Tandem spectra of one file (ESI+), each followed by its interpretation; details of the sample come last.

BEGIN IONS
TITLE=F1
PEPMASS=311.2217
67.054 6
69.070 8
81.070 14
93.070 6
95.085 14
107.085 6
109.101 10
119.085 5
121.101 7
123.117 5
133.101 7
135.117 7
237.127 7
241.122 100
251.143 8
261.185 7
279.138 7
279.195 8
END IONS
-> Composition C18H31O4+; not identified further. Eluted at 617 s.

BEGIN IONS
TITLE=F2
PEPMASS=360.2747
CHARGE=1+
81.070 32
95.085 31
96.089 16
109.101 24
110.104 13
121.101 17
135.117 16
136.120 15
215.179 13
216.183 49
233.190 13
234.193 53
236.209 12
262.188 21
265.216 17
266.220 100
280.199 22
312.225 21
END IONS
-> Likely formula C19H34O5 ([M+NH4]+, ion C19H38NO5+). Some main peaks are unassigned, so the spectrum may be mixed. Eluted at 616 s.

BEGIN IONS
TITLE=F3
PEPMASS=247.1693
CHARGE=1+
81.070 16 C6H9+
91.054 14 C7H7+
93.070 15 C7H9+
95.085 14 C7H11+
105.070 15 C8H9+
119.085 20 C9H11+
124.087 37
131.085 20 C10H11+
133.101 14 C10H13+
145.101 30 C11H13+
159.117 20 C12H15+ (loss of C4H8O2)
173.132 19 C13H17+ (loss of C3H6O2)
187.112 14 C13H15O+ (loss of C3H8O)
187.148 16 C14H19+ (loss of C2H4O2)
201.164 16 C15H21+ (loss of CH2O2)
211.148 18 C16H19+ (loss of 2 H2O)
229.158 29 C16H21O+ (loss of H2O)
247.169 100 precursor
END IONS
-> Composition C16H23O2+; not identified further. Confidence 1.00. Eluted at 602 s.

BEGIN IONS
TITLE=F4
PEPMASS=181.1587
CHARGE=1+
55.018 17 C3H3O+
55.054 10 C4H7+
57.935 25
67.054 8 C5H7+
69.070 15 C5H9+
79.054 12 C6H7+
81.070 9 C6H9+
83.049 48 C5H7O+ (loss of C7H14)
93.070 16 C7H9+ (loss of C5H12O)
95.085 8 C7H11+ (loss of C5H10O)
97.064 23 C6H9O+ (loss of C6H12)
107.085 13 C8H11+ (loss of C4H10O)
116.972 100
121.065 9
121.101 16 C9H13+ (loss of C3H8O)
139.988 18
166.077 10
181.158 26 precursor
END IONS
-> Composition C12H21O+; not identified further. Confidence 1.00. Eluted at 579 s.

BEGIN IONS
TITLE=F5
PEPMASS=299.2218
69.070 57 C5H9+
81.070 48 C6H9+
95.085 62 C7H11+
107.085 39 C8H11+
119.085 42 C9H11+
121.101 35 C9H13+
133.101 41 C10H13+
147.117 49 C11H15+
161.132 49 C12H17+
171.117 37
189.127 42
207.138 54
221.190 45 C15H25O+ (loss of C2H6O3)
225.127 50
239.143 61
249.185 81 C16H25O2+ (loss of CH6O2)
267.195 100 C16H27O3+ (loss of CH4O)
299.221 55 precursor
END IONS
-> Likely formula C17H30O4 ([M+H]+, ion C17H31O4+). Confidence 0.76. Eluted at 592 s.

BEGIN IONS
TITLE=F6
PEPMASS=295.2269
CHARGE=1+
57.070 10 C4H9+
69.070 14 C5H9+
81.069 17 C6H9+
83.085 11 C6H11+
93.070 13 C7H9+
95.085 24 C7H11+
107.085 12 C8H11+
109.101 17 C8H13+
119.085 12 C9H11+
121.101 14 C9H13+
133.101 11 C10H13+
147.116 10 C11H15+
165.091 11 C10H13O2+
235.169 31 C15H23O2+ (loss of C3H8O)
263.164 100
263.200 22 C17H27O2+ (loss of CH4O)
277.216 10 C18H29O2+ (loss of H2O)
295.227 67 precursor
END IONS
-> Composition C18H31O3+; not identified further. Confidence 1.00. Eluted at 613 s.

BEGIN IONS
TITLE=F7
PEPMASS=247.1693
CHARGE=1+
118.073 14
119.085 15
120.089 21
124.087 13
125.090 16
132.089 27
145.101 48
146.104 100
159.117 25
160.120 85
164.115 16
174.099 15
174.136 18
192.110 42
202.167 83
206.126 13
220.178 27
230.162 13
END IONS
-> Composition C16H23O2+; not identified further. This scan alone may not settle the call. Some main peaks are unassigned, so the spectrum may be mixed. Eluted at 605 s.

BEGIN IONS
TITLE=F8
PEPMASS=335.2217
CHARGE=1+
71.085 26 C5H11+
81.069 7 C6H9+
83.085 5 C6H11+
85.101 25 C6H13+
89.059 100
93.069 6 C7H9+
95.085 9 C7H11+
107.085 6 C8H11+
109.101 6 C8H13+
121.101 6 C9H13+
133.086 34
177.112 7
195.122 20
299.164 7
303.195 12 C19H27O3+ (loss of CH4O)
317.211 12 C20H29O3+ (loss of H2O)
317.247 6
335.220 44 precursor
END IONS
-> Composition C20H31O4+; not identified further. This scan alone may not settle the call. Confidence 0.97. Eluted at 606 s.

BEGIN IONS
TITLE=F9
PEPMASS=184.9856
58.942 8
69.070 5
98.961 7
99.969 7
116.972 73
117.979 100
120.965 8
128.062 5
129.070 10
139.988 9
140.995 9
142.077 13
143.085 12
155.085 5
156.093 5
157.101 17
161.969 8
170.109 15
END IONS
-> Likely inorganic or metal-containing ion. Confidence 0.80. Eluted at 603 s.

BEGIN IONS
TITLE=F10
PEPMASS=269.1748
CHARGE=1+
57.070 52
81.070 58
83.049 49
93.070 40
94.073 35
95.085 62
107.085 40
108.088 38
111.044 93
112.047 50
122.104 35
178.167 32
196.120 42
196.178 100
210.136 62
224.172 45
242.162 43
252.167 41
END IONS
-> Composition C15H25O4+; not identified further. This scan alone may not settle the call. Some main peaks are unassigned, so the spectrum may be mixed. Eluted at 601 s.

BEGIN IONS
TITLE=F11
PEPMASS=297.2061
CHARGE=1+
69.070 44 C5H9+
81.070 58 C6H9+
93.069 37 C7H9+
95.085 75 C7H11+
97.064 36 C6H9O+
107.085 43 C8H11+
109.101 38 C8H13+
119.085 35 C9H11+
121.101 37 C9H13+
125.059 36 C7H9O2+
145.101 38 C11H13+
195.174 100 C13H23O+
223.148 39
237.127 50
237.163 46
237.185 43 C15H25O2+ (loss of C2H4O2)
265.180 93 C16H25O3+ (loss of CH4O)
283.190 73 C16H27O4+ (loss of CH2)
END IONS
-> Best ion formula, uncertain: C17H29O4+. Confidence 0.80. Eluted at 610 s.

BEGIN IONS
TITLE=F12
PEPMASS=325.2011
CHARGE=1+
111.044 6 C6H7O2+
115.039 4
153.055 10 C8H9O3+
181.050 5 C9H9O4+
181.122 2
191.107 6 C12H15O2+
209.117 100 C12H17O3+
219.102 3
237.112 89 C13H17O4+ (loss of C5H12O)
251.128 3
269.138 21 C14H21O5+ (loss of C4H8)
293.175 8 C17H25O4+ (loss of CH4O)
325.201 4 precursor
END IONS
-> Likely formula C18H28O5 ([M+H]+, ion C18H29O5+). Confidence 0.84. Eluted at 587 s.

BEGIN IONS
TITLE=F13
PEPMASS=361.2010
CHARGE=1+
95.085 25 C7H11+
107.085 19 C8H11+
109.101 18 C8H13+
119.085 19 C9H11+
121.101 20 C9H13+
159.116 20 C12H15+
171.116 18 C13H15+
213.126 18 C15H17O+
241.158 18 C17H21O+
255.137 18 C17H19O2+
269.152 23 C18H21O2+ (loss of C3H8O3)
283.168 24 C19H23O2+ (loss of C2H6O3)
287.163 23 C18H23O3+ (loss of C3H6O2)
301.142 19
301.178 31 C19H25O3+ (loss of C2H4O2)
329.173 47
343.189 25 C21H27O4+ (loss of H2O)
361.199 100 precursor
END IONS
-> Composition C21H29O5+; not identified further. Confidence 1.00. Eluted at 581 s.

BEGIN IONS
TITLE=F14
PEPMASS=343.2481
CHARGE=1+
67.054 30 C5H7+
81.070 84 C6H9+
95.085 76 C7H11+
109.101 61 C8H13+
121.101 37 C9H13+
123.117 29 C9H15+
129.054 64 C6H9O3+
133.101 37 C10H13+
135.117 42 C10H15+
149.132 24 C11H17+
151.112 26 C10H15O+
215.179 78 C16H23+
233.190 68 C16H25O+
241.122 74
261.185 25 C17H25O2+ (loss of C2H10O3)
265.216 58 C17H29O2+ (loss of C2H6O3)
269.153 21
311.164 100
END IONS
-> Likely formula C19H34O5 ([M+H]+, ion C19H35O5+). Class: Fatty Acyls. Confidence 0.93. Eluted at 616 s.

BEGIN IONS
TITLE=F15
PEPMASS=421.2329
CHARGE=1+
95.085 32 C7H11+
97.064 27 C6H9O+
107.085 27 C8H11+
109.101 25 C8H13+
121.101 25 C9H13+
123.080 26 C8H11O+
133.101 21 C10H13+
146.982 85 C2H5NaO4P+
149.096 27 C10H13O+
159.117 24 C12H15+
221.054 21 C6H15NaO5P+
243.159 62 C13H23O4+
321.144 56 C12H27NaO6P+
322.147 100
373.201 36
387.214 24
390.235 22
390.265 22
END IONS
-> Likely formula C18H39O7P ([M+Na]+, ion C18H39NaO7P+). Class: Organic phosphoric acids and derivatives. This scan alone may not settle the call. Confidence 0.93. Eluted at 612 s.
Chance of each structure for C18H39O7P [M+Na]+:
- Tri(butoxyethyl)phosphate, CCCCOCCOP(=O)(OCCOCCCC)OCCOCCCC: 0.16
- something else: 0.84

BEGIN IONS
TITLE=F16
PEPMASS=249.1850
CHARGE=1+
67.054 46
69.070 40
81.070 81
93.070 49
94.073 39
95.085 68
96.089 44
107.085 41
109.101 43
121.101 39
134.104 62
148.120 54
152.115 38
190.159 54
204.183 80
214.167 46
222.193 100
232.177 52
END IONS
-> Composition C16H25O2+; not identified further. Some main peaks are unassigned, so the spectrum may be mixed. Eluted at 605 s.

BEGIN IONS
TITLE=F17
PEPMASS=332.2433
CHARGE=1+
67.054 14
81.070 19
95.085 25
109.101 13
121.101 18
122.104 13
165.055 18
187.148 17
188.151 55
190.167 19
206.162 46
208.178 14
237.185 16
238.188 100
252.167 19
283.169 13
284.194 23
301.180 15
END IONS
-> Likely formula C17H30O5 ([M+NH4]+, ion C17H34NO5+). Some main peaks are unassigned, so the spectrum may be mixed. Eluted at 582 s.

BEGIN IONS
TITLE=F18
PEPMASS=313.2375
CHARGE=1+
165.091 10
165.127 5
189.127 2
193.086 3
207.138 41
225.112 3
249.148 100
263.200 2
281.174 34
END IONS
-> Composition C18H33O4+; not identified further. This scan alone may not settle the call. Some main peaks are unassigned, so the spectrum may be mixed. Eluted at 614 s.

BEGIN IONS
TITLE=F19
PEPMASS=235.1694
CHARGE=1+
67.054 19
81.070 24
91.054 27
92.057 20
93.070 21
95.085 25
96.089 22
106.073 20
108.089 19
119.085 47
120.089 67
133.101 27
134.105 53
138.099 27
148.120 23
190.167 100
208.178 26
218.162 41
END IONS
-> Best ion formula, uncertain: C15H23O2+. Some main peaks are unassigned, so the spectrum may be mixed. Eluted at 584 s.

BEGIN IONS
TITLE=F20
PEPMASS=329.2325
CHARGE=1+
67.054 52 C5H7+
81.070 67 C6H9+
93.070 40 C7H9+
95.085 100 C7H11+
107.085 47 C8H11+
109.101 61 C8H13+
119.085 44 C9H11+
121.101 59 C9H13+
135.117 51 C10H15+
137.096 37 C9H13O+
145.101 39 C11H13+
201.163 62 C15H21+
219.174 57 C15H23O+
247.169 42 C16H23O2+ (loss of C2H10O3)
251.200 77 C16H27O2+ (loss of C2H6O3)
269.153 59
269.189 39
297.148 45
END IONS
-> Likely formula C18H32O5 ([M+H]+, ion C18H33O5+). Confidence 0.85. Eluted at 603 s.

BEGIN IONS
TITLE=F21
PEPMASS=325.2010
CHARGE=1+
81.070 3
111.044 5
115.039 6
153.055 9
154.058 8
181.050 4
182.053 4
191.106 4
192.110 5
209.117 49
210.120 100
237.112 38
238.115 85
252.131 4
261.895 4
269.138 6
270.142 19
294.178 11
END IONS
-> Best ion formula, uncertain: C18H29O5+. This scan alone may not settle the call. Some main peaks are unassigned, so the spectrum may be mixed. Eluted at 588 s.

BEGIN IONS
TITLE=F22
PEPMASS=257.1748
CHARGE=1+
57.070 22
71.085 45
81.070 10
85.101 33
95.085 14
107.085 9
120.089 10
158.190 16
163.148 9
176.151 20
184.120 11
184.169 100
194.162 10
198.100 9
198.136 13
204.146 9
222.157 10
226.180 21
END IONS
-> Composition C14H25O4+; not identified further. This scan alone may not settle the call. Some main peaks are unassigned, so the spectrum may be mixed. Eluted at 574 s.

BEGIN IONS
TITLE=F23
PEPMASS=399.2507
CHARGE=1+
83.085 25 C6H11+
84.089 11
89.060 5 C4H9O2+
98.984 21 H4O4P+
101.096 31 C6H13O+ (*CCOCCCC)
102.099 15
121.065 4
125.000 5 C2H6O4P+
142.123 3
143.010 18 C2H8O5P+
165.091 3
199.073 100 C6H16O5P+
200.076 49
226.092 3
243.099 3
271.154 11
299.161 34 C12H28O6P+ (*OP(=O)(OCCOCCCC)OCCOCCCC)
300.165 59
END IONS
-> Likely Tri(butoxyethyl)phosphate, CCCCOCCOP(=O)(OCCOCCCC)OCCOCCCC (C18H39O7P, [M+H]+). Class: Organic phosphoric acids and derivatives. Confidence 0.87. Eluted at 611 s.
Chance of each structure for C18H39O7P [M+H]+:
- Tri(butoxyethyl)phosphate, CCCCOCCOP(=O)(OCCOCCCC)OCCOCCCC: 0.87
- tris[2-(2-methylpropoxy)ethyl] phosphate, CC(C)COCCOP(=O)(OCCOCC(C)C)OCCOCC(C)C: 0.03
- something else: 0.10

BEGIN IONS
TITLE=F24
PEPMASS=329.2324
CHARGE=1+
81.070 20 C6H9+
95.085 24 C7H11+
97.064 15 C6H9O+
107.085 20 C8H11+
109.101 17 C8H13+
113.059 15 C6H9O2+
119.085 16 C9H11+
121.101 19 C9H13+
133.101 17 C10H13+
145.101 16 C11H13+
195.174 47 C13H23O+
237.184 19 C15H25O2+ (loss of C3H8O3)
247.169 25 C16H23O2+ (loss of C2H10O3)
265.180 59 C16H25O3+ (loss of C2H8O2)
269.153 23
283.190 100 C16H27O4+ (loss of C2H6O)
297.148 18
297.185 23
END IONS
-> Likely formula C18H32O5 ([M+H]+, ion C18H33O5+). Confidence 0.86. Eluted at 610 s.

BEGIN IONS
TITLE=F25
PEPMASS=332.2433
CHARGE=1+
81.069 30 C6H9+
93.069 28 C7H9+
95.085 37 C7H11+
107.085 34 C8H11+
109.101 50 C8H13+
121.101 33 C9H13+
133.101 26 C10H13+
145.100 30 C11H13+
165.054 60 C9H9O3+
252.167 30
259.132 47
259.168 25
270.177 100
273.147 41
273.184 38
301.142 26
301.178 48
315.194 42
END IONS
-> Best ion formula, uncertain: C17H34NO5+. Confidence 0.56. Eluted at 590 s.

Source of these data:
Mass spectrometer: Orbitrap Fusion Lumos
Study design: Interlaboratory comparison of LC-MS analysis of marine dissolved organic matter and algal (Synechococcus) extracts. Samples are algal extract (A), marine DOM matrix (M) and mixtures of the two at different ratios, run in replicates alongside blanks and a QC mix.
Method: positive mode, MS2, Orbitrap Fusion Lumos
Material: marine dissolved organic matter
Project: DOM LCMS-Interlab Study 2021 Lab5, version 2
